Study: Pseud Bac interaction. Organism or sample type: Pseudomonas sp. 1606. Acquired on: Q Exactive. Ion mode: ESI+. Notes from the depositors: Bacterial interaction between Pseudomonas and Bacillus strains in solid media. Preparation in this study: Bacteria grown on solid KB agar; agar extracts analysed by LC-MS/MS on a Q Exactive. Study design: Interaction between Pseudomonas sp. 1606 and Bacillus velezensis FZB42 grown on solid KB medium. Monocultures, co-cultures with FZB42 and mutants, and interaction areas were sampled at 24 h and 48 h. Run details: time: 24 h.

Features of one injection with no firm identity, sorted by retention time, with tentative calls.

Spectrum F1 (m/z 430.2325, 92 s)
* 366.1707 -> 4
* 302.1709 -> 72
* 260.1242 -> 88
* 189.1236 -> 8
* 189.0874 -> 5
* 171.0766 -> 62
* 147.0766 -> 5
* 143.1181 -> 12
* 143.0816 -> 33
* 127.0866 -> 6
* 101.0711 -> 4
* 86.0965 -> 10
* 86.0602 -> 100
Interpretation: Low-mass fragments fit 171.0766 C7H11N2O3+, 143.1181 C7H15N2O+, 143.0816 C6H11N2O2+, 86.0965 C5H12N+, 86.0602 C4H8NO+. No formula scored well. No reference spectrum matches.

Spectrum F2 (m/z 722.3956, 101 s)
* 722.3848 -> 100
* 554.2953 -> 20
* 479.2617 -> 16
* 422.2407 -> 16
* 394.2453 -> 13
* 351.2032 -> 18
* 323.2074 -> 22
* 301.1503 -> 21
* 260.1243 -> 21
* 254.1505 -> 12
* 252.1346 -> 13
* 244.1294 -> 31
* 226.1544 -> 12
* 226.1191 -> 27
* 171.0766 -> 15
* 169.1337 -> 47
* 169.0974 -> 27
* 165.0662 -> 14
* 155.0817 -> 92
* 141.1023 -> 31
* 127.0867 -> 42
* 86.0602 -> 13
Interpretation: Low-mass fragments fit 171.0766 C7H11N2O3+, 169.1337 C9H17N2O+, 169.0974 C8H13N2O2+, 141.1023 C7H13N2O+, 127.0867 C6H11N2O+. No formula scored well. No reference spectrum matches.

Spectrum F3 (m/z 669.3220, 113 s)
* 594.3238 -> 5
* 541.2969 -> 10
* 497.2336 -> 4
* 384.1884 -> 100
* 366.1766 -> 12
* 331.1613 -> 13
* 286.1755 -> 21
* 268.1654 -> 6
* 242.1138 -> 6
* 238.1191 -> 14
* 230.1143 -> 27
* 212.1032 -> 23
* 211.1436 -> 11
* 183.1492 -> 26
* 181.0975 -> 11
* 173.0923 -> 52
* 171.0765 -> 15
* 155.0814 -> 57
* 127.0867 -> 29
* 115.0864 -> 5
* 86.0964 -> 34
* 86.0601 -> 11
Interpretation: Low-mass fragments fit 173.0923 C7H13N2O3+, 171.0765 C7H11N2O3+, 127.0867 C6H11N2O+, 86.0964 C5H12N+, 86.0601 C4H8NO+. Often a marker: 86.0964 (leucine or isoleucine immonium); isomers are possible. No formula scored well. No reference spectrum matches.

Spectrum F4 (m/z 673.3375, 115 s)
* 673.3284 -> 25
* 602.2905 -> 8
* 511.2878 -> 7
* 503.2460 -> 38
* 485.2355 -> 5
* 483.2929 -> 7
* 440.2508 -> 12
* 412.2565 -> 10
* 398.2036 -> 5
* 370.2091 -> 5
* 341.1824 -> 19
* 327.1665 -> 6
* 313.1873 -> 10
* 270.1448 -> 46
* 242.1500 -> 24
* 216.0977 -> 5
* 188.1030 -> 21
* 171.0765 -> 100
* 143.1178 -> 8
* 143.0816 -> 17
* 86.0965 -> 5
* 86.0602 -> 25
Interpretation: Low-mass fragments fit 171.0765 C7H11N2O3+, 143.1178 C7H15N2O+, 143.0816 C6H11N2O2+, 86.0602 C4H8NO+. No formula scored well. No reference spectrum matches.

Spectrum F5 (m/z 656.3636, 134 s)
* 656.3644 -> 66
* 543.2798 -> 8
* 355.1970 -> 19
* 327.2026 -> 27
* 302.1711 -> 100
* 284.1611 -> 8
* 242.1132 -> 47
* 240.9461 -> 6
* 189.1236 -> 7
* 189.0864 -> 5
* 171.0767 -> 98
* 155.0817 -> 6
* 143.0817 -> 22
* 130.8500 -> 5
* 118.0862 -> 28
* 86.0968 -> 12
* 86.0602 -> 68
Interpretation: Low-mass fragments fit 171.0767 C7H11N2O3+, 143.0817 C6H11N2O2+, 118.0862 C5H12NO2+, 86.0968 C5H12N+, 86.0602 C4H8NO+. No formula scored well. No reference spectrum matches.

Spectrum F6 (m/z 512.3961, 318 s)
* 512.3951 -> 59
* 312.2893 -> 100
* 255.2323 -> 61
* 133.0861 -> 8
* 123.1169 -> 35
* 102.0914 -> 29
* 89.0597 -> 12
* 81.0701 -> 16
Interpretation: Likely formula C29H53NO6 ([M+H]+, ion C29H54NO6+).
Chance of each structure for C29H53NO6 [M+H]+: CCCCCCCCCCCCCC(=O)OCCN1C(C)(C)CC(OC(=O)CCC(=O)O)CC1(C)C (in silico) 0.17 | not listed 0.83

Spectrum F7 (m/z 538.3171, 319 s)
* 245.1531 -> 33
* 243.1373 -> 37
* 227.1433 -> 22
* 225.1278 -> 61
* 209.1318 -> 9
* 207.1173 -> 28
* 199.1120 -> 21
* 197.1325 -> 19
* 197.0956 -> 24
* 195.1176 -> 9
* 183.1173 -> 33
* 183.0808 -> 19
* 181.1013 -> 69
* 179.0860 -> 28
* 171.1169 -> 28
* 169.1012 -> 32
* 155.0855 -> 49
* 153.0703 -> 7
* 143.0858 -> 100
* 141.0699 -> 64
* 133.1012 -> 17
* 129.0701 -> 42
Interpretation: Best ion formula, uncertain: C32H44NO6+.

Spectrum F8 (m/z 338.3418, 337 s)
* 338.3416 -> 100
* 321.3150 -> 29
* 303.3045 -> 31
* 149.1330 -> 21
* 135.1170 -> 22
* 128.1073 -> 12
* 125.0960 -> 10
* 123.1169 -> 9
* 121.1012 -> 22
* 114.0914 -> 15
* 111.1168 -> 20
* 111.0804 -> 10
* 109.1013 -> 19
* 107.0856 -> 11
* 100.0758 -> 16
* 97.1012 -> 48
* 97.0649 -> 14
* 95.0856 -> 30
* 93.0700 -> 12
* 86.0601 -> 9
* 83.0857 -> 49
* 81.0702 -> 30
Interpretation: Precursor loses NH3 to 321.3150, H2O + NH3 to 303.3045. Likely formula C22H43NO ([M+H]+, ion C22H44NO+). Class: Fatty Acyls.

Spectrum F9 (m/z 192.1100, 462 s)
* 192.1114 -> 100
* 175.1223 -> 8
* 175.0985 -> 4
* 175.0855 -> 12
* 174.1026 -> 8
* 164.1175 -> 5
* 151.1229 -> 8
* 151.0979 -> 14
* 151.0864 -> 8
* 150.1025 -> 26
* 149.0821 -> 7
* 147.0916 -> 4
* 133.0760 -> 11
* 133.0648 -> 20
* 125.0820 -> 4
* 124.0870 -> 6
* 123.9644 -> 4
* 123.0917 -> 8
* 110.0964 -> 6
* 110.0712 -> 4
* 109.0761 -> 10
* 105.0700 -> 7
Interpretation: Low-mass fragments fit 151.0979 C7H11N4+, 150.1025 C8H12N3+, 149.0821 C7H9N4+, 123.0917 C7H11N2+, 109.0761 C6H9N2+. No formula scored well. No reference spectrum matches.

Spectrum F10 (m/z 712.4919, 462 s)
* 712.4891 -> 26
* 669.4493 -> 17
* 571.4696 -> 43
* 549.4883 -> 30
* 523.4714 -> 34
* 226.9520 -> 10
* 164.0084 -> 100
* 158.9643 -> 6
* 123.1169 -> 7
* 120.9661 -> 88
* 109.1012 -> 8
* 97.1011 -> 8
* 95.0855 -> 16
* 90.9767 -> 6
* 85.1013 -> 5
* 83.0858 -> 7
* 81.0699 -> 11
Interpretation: Likely formula C37H72NO8P ([M+Na]+, ion C37H72NNaO8P+). Class: Glycerophospholipids. A better scan would help confirm this.

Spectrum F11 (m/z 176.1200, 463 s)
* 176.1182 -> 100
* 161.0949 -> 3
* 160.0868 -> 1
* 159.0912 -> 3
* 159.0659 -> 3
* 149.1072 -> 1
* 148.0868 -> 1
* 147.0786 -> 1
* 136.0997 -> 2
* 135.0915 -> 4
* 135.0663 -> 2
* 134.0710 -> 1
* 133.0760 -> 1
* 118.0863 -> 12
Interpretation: Best ion formula, uncertain: C10H14N3+.

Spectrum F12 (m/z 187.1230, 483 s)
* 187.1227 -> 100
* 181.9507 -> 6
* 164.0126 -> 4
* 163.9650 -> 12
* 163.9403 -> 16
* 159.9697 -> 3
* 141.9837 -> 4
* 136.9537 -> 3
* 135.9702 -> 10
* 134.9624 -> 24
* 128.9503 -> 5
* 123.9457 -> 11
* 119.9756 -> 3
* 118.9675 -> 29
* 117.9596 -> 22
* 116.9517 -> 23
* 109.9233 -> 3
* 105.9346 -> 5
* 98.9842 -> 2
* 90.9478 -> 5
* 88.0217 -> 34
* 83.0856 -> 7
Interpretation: Reads as inorganic or metal-containing ion.

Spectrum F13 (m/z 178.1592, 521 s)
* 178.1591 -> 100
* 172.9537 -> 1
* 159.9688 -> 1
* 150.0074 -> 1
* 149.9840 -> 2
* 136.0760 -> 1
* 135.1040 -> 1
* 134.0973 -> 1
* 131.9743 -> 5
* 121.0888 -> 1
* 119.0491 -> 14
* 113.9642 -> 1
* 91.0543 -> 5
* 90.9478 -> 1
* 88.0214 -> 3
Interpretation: Best ion formula, uncertain: C12H20N+. This spectrum alone may not be enough to confirm it.
